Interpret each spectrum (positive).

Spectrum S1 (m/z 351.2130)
213.127,999 [C15H17O+]
231.137,538 [C15H19O2+]
351.214,301 [C18H32NaO5+ precursor]
145.064,151 [C10H9O+]
175.075,142 [C11H11O2+]
214.130,103
103.039,80 [C4H7O3+]
138.055,65
120.044,61
203.143,59
232.141,55
185.017,48
85.028,38
185.132,38
109.101,36
149.059,28
121.101,27
147.080,26
Interpretation: Ion C18H32NaO5+, likely [M+Na]+ of C18H32O5; structure open. A better scan would help confirm this. Retention 4.7 min.

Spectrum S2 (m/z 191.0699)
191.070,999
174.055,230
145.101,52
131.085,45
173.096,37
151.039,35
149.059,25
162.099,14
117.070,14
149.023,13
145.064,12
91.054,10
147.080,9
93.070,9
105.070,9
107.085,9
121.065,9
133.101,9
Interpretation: The ion is C11H11O3+. A better scan would help confirm this. Retention 4.7 min.

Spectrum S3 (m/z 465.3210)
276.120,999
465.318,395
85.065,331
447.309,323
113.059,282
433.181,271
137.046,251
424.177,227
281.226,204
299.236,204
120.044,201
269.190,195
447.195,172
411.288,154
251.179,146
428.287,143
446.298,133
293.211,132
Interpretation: The ion is C27H45O6+. A better scan would help confirm this. Retention 4.7 min.

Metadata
Species: Alternaria
Acquired on: Q Exactive
This injection: method: C18 reverse phase, positive ESI, Q Exactive; time: 3 weeks; extract: ethyl acetate; material: fungal culture extract
Data set: Chemical and Genetic Fungal Diversity
